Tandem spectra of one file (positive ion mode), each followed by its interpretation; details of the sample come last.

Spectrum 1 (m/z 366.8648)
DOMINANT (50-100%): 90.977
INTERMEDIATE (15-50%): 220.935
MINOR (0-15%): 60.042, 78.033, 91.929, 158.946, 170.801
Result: Reads as inorganic or metal-containing ion. Estimated probability 0.65. Retention 521 s.

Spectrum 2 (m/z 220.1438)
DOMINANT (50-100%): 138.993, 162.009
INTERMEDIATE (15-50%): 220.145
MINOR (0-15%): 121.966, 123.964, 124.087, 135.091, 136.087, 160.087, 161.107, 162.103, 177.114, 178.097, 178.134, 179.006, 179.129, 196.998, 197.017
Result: Ion formula probably C12H18N3O+. Much of the strong signal is not assigned to this ion. Retention 766 s.

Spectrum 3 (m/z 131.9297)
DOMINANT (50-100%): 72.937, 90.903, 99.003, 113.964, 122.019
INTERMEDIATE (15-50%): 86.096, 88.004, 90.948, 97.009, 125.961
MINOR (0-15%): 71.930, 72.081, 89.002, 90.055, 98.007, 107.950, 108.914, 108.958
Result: Reads as inorganic or metal-containing ion. Estimated probability 0.80. Retention 16 s.

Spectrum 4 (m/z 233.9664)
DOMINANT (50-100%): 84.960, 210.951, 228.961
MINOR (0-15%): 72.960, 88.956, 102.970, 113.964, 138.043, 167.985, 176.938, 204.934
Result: Reads as inorganic or metal-containing ion. Estimated probability 0.80. Retention 860 s.

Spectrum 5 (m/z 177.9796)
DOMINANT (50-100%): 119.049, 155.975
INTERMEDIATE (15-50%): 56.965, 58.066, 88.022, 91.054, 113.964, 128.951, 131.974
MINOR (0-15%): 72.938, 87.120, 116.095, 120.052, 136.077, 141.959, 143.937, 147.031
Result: Reads as inorganic or metal-containing ion. Estimated probability 0.80. Retention 471 s.

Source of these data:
Mass spectrometer: Q Exactive
Sample: method: Kinetex 2.6 um C18; run type: blank
Study: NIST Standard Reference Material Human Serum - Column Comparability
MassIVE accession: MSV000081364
